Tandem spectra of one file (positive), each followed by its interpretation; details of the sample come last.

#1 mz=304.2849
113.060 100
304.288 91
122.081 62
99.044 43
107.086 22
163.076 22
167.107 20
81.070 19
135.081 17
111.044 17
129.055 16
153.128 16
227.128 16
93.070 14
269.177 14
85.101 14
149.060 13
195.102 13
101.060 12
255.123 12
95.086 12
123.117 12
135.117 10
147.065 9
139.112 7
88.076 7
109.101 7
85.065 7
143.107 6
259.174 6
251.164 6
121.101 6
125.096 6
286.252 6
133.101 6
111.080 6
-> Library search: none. Tentative formulas, best first: C17H38NO3+ (score 0.62, explains 84%). Under C17H38NO3+: fragment formulas: 153.128 C10H17O+, 143.107 C8H15O2+, 139.112 C9H15O+, 135.117 C10H15+, 125.096 C8H13O+, 123.117 C9H15+, 122.081 C4H12NO3+, 113.060 C6H9O2+, 111.080 C7H11O+, 109.101 C8H13+, 107.086 C8H11+, 101.060 C5H9O2+, 99.044 C5H7O2+, 95.086 C7H11+, 93.070 C7H9+, 88.076 C4H10NO+, 85.101 C6H13+, 85.065 C5H9O+, 81.070 C6H9+. tR 8.7 min.

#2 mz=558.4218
117.091 100 C6H13O2+
175.133 44 C9H19O3+
233.175 16 C12H25O4+
115.076 13 C6H11O2+
183.102 5 C10H15O3+
99.044 5 C5H7O2+
99.081 5 C6H11O+
85.065 5 C5H9O+
167.107 4 C10H15O2+
107.086 4 C8H11+
101.096 4 C6H13O+
153.091 4
109.065 4
97.065 4
93.070 3
165.091 3
291.217 3
149.096 3
541.395 3
123.081 3
95.049 3
135.081 3
155.107 3
95.086 2
111.081 2
125.096 2
249.149 2
267.160 2
133.101 2
251.186 2
151.112 2
119.086 2
151.075 2
121.101 2
447.347 2
81.070 2
-> [M+NH4]+ of C27H56O10, probably PPG (9), CC(O)COC(C)COC(C)COC(C)COC(C)COC(C)COC(C)COC(C)COC(C)CO. Confidence 0.81. tR 8.6 min.
Chance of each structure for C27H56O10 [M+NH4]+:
PPG (9), CC(O)COC(C)COC(C)COC(C)COC(C)COC(C)COC(C)COC(C)COC(C)CO: 0.81
other: 0.19

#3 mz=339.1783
339.178 100 precursor
125.060 24 C7H9O2+
126.063 12
149.060 11 C9H9O2+
107.086 9 C8H11+
111.081 9 C7H11O+
183.102 8 C10H15O3+
95.086 8 C7H11+
83.049 8 C5H7O+
184.105 8
93.070 7 C7H9+
165.091 7 C10H13O2+
97.065 7 C6H9O+
85.065 7 C5H9O+
153.091 7 C9H13O2+
123.080 6
105.034 6 C7H5O+
109.065 6 C7H9O+
163.075 5 C10H11O2+
133.101 5
119.086 5 C9H11+
303.195 5
121.101 5
99.044 5 C5H7O2+
166.095 5
81.070 5 C6H9+
109.101 4 C8H13+
95.049 4 C6H7O+
125.096 4 C8H13O+
105.070 4 C8H9+
137.096 4 C9H13O+
149.096 4 C10H13O+
151.112 4 C10H15O+
175.112 4 C12H15O+
135.080 4 C9H11O+
139.075 4 C8H11O2+
-> Ion formula probably C16H28NaO6+. Another ion of the same compound would help confirm this. Confidence 0.68. tR 8.6 min.

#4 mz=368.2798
149.060 100 C9H9O2+
333.206 33
99.044 30 C5H7O2+
141.055 29 C7H9O3+
315.195 23
109.065 23 C7H9O+
107.086 23 C8H11+
183.102 22 C10H15O3+
95.049 21 C6H7O+
153.091 21 C9H13O2+
95.086 21 C7H11+
167.107 17 C10H15O2+
123.080 17
93.070 15 C7H9+
85.065 14 C5H9O+
149.096 14 C10H13O+
351.218 13
165.091 13 C10H13O2+
105.034 13 C7H5O+
81.070 12 C6H9+
141.091 12 C8H13O2+
133.101 12
197.173 12
151.112 11 C10H15O+
121.101 11
101.060 11 C5H9O2+
97.065 10 C6H9O+
109.101 10 C8H13+
127.075 10 C7H11O2+
119.086 9 C9H11+
111.081 9 C7H11O+
135.081 9 C9H11O+
196.169 9 C12H22NO+
113.060 9 C6H9O2+
211.096 8 C11H15O4+
205.122 8
-> C21H38NO4+; most likely C21H34O4 as [M+NH4]+. No structure assigned. Confidence 0.77. tR 8.6 min.

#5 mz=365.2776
365.278 100 precursor
307.272 59 C17H36N2NaO+ (C2H2O2 lost)
262.214 45 C15H29NNaO+
126.053 44 C4H9NNaO2+
240.232 31 C15H30NO+
85.065 3 C5H9O+
149.060 3 C9H9O2+
95.086 3 C7H11+
99.044 3 C5H7O2+
153.091 2 C9H13O2+
109.065 2
107.085 2
123.080 2
97.065 2
141.091 2
165.091 2
109.101 2
93.070 2
167.107 2
95.049 2
105.070 1
119.086 1
149.096 1
125.060 1
81.070 1
183.102 1
135.080 1
137.096 1
347.185 1
133.101 1
111.081 1
139.075 1
142.094 1
125.096 1
121.101 1
154.123 1
-> [M+Na]+ of C19H38N2O3; probably Lauramidopropyl betaine, CCCCCCCCCCCC(=O)NCCC[N+](C)(C)CC(=O)[O-] or a near isomer. Confidence 0.82. tR 8.6 min.
Chance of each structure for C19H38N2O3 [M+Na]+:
Lauramidopropyl betaine, CCCCCCCCCCCC(=O)NCCC[N+](C)(C)CC(=O)[O-]: 0.82
other: 0.18

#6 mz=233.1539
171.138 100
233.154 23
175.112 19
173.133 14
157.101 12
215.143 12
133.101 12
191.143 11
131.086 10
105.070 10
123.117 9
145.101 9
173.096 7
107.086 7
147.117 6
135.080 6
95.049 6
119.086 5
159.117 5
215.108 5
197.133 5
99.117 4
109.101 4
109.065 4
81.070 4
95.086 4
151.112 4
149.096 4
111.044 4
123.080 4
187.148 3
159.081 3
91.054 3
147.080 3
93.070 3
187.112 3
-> Composition C15H21O2+; not identified further. tR 8.7 min.

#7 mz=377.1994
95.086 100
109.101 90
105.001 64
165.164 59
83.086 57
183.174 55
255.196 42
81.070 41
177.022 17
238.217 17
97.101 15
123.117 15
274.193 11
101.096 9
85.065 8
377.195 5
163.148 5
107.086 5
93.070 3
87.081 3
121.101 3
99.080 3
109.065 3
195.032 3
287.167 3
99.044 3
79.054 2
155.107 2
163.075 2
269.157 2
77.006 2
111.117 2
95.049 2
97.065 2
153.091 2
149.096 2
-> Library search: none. Tentative formulas, best first: C18H33O6S+ (score 0.46, explains 96%). Fragments with one fitting formula: 165.164 C12H21+, 123.117 C9H15+, 109.101 C8H13+, 101.096 C6H13O+, 97.101 C7H13+, 95.086 C7H11+, 85.065 C5H9O+, 83.086 C6H11+, 81.070 C6H9+. tR 8.6 min.

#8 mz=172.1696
172.169 100 precursor
130.159 23 C8H20N+ (C2H2O lost)
116.107 22 C6H14NO+ (C4H8 lost)
-> C10H22NO+; most likely C10H21NO as [M+H]+. No structure assigned. Class: Carboxylic acids and derivatives. Confidence 0.99. tR 8.5 min.
Chance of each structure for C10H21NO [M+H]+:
N,N-Dibutylacetamide, CCCCN(CCCC)C(C)=O: 0.39
other: 0.61

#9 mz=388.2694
181.122 100 C11H17O2+
123.080 55
153.091 33 C9H13O2+
195.138 26 C12H19O2+
163.112 25 C11H15O+
121.101 20
85.065 19 C5H9O+
145.101 18 C11H13+
199.133 15 C11H19O3+
199.096 14 C10H15O4+
171.102 13 C9H15O3+
181.087 12
105.070 12 C8H9+
99.081 10 C6H11O+
183.102 9 C10H15O3+
111.080 9 C7H11O+
95.086 9 C7H11+
125.060 9 C7H9O2+
139.112 8 C9H15O+
137.096 8 C9H13O+
165.091 8 C10H13O2+
93.070 7 C7H9+
139.075 7 C8H11O2+
107.086 7 C8H11+
99.044 7 C5H7O2+
209.154 7 C13H21O2+
177.128 6 C12H17O+
81.070 6 C6H9+
109.065 6 C7H9O+
163.076 6 C10H11O2+
167.107 6 C10H15O2+
135.117 5 C10H15+
119.086 5 C9H11+
113.060 5 C6H9O2+
213.148 5 C12H21O3+
95.049 5 C6H7O+
-> C20H38NO6+; most likely C20H34O6 as [M+NH4]+. No structure assigned. Confidence 0.89. tR 8.5 min.

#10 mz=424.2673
392.241 100 C20H35NNaO5+ (CH4O lost)
424.269 44 precursor
101.060 28 C5H9O2+
149.060 13 C9H9O2+
153.091 12 C9H13O2+
99.044 10 C5H7O2+
107.086 10 C8H11+
151.075 8 C9H11O2+
85.065 8 C5H9O+
197.153 8 C12H21O2+
165.091 8 C10H13O2+
183.102 8 C10H15O3+
109.065 7 C7H9O+
167.107 7 C10H15O2+
95.049 7 C6H7O+
95.086 7 C7H11+
123.080 7
133.101 7
93.070 6 C7H9+
141.055 6 C7H9O3+
81.070 6 C6H9+
125.060 5 C7H9O2+
149.096 5 C10H13O+
135.081 5 C9H11O+
119.086 5 C9H11+
197.081 5 C10H13O4+
139.076 5 C8H11O2+
111.081 5 C7H11O+
137.060 5 C8H9O2+
151.112 5 C10H15O+
97.065 5 C6H9O+
179.107 4 C11H15O2+
121.101 4
105.070 4 C8H9+
137.096 4
109.101 4
-> Ion formula probably C21H39NNaO6+. Confidence 0.64. tR 8.5 min.

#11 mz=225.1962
225.196 100 precursor
100.112 41 C6H14N+
143.118 8 C7H15N2O+ (C6H10 lost)
149.096 7
121.065 6 C8H9O+
83.086 6 C6H11+
207.138 5
125.096 4 C8H13O+
147.117 3 C11H15+ (C2H10N2O lost)
95.086 3 C7H11+
133.101 3
165.128 3 C11H17O+ (C2H8N2 lost)
93.070 3 C7H9+
107.086 2 C8H11+
161.132 2 C12H17+ (CH8N2O lost)
99.044 2
119.086 2 C9H11+
81.070 2 C6H9+
109.065 2 C7H9O+
85.065 2 C5H9O+
121.101 2
97.065 2 C6H9O+
111.081 2 C7H11O+
105.070 2 C8H9+
109.101 2 C8H13+
189.127 2
179.143 2 C12H19O+ (CH6N2 lost)
123.081 2
101.060 2
151.112 2
149.060 1
165.037 1
91.054 1
137.096 1
165.091 1
95.049 1
-> [M+H]+ of C13H24N2O; best candidate, uncertain: Dicyclohexylurea, O=C(NC1CCCCC1)NC1CCCCC1. Confidence 0.69. tR 8.6 min.
Chance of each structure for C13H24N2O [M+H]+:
Dicyclohexylurea, O=C(NC1CCCCC1)NC1CCCCC1: 0.69
other: 0.31

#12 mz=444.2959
251.164 100 C15H23O3+
233.154 55 C15H21O2+
191.143 29 C13H19O+
123.080 28
99.044 27 C5H7O2+
107.086 27 C8H11+
109.065 24 C7H9O+
153.091 24 C9H13O2+
181.122 23 C11H17O2+
151.112 20 C10H15O+
95.086 20 C7H11+
215.144 20 C15H19O+
183.102 19 C10H15O3+
167.107 19 C10H15O2+
175.112 19 C12H15O+
93.070 19 C7H9+
85.065 18 C5H9O+
269.174 17 C15H25O4+
111.080 17 C7H11O+
173.133 16 C13H17+
163.112 16 C11H15O+
123.117 16 C9H15+
133.101 15
121.101 15
223.133 15 C13H19O3+
109.101 15 C8H13+
149.096 14 C10H13O+
165.091 14 C10H13O2+
81.070 14 C6H9+
95.049 13 C6H7O+
135.080 13 C9H11O+
145.101 13 C11H13+
119.086 13 C9H11+
154.123 12 C9H16NO+
139.075 12 C8H11O2+
105.070 12 C8H9+
-> C23H42NO7+; most likely C23H38O7 as [M+NH4]+. No structure assigned. Confidence 0.85. tR 8.8 min.

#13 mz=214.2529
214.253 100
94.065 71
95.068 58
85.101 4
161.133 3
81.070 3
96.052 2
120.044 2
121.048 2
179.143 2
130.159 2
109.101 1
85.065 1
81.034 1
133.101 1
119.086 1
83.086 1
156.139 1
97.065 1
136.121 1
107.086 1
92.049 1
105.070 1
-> Composition C14H32N+; not identified further. tR 8.4 min.

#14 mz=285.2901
240.232 100 C15H30NO+ (C2H7N lost)
285.290 50 precursor
95.086 6 C7H11+
158.118 4
159.121 4
109.101 3
81.070 3
133.101 2
183.174 2
96.089 2
107.085 2
160.105 2
101.060 2
99.044 2
93.070 2
159.102 2
141.091 2
151.112 2
135.117 2
111.081 2
121.101 2
207.138 1
86.096 1
85.065 1
97.101 1
142.095 1
83.086 1
123.117 1
125.096 1
99.080 1
109.065 1
119.086 1
123.080 1
97.065 1
250.188 1
129.055 1
-> [M+H]+ of C17H36N2O; probably N-[3-(Dimethylamino)propyl]dodecanamide, CCCCCCCCCCCC(=O)NCCCN(C)C or a near isomer. Confidence 0.74. tR 8.4 min.
Chance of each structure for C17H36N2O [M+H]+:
N-[3-(Dimethylamino)propyl]dodecanamide, CCCCCCCCCCCC(=O)NCCCN(C)C: 0.74
other: 0.26

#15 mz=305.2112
287.201 100 C19H27O2+ (H2O lost)
269.190 40 C19H25O+ (2 H2O lost)
245.190 36 C17H25O+ (C2H4O2 lost)
126.091 32
127.095 27
161.096 26 C11H13O+
227.180 25 C17H23+ (C2H6O3 lost)
119.086 24 C9H11+
85.065 22 C5H9O+
143.086 20 C11H11+
163.133 20 C8H19O3+
145.103 19
144.102 19
171.117 19 C13H15+
95.086 18 C7H11+
229.159 17 C16H21O+ (C3H8O2 lost)
93.070 16 C7H9+
107.086 16 C8H11+
133.101 16
185.133 15 C14H17+
81.070 15 C6H9+
157.101 14 C12H13+
305.211 14 precursor
213.128 12
159.117 12 C12H15+
153.091 12 C9H13O2+
109.065 12 C7H9O+
131.086 12 C10H11+
107.070 11 C4H11O3+
121.101 11
217.159 11 C15H21O+ (C4H8O2 lost)
89.060 11
199.148 10 C15H19+
97.101 10 C7H13+
97.065 10 C6H9O+
109.101 10 C8H13+
-> C19H29O3+; most likely C19H28O3 as [M+H]+. No structure assigned. Confidence 0.76. tR 8.5 min.

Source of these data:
Source given for the study: environmental samples
Instrument: Q Exactive
Study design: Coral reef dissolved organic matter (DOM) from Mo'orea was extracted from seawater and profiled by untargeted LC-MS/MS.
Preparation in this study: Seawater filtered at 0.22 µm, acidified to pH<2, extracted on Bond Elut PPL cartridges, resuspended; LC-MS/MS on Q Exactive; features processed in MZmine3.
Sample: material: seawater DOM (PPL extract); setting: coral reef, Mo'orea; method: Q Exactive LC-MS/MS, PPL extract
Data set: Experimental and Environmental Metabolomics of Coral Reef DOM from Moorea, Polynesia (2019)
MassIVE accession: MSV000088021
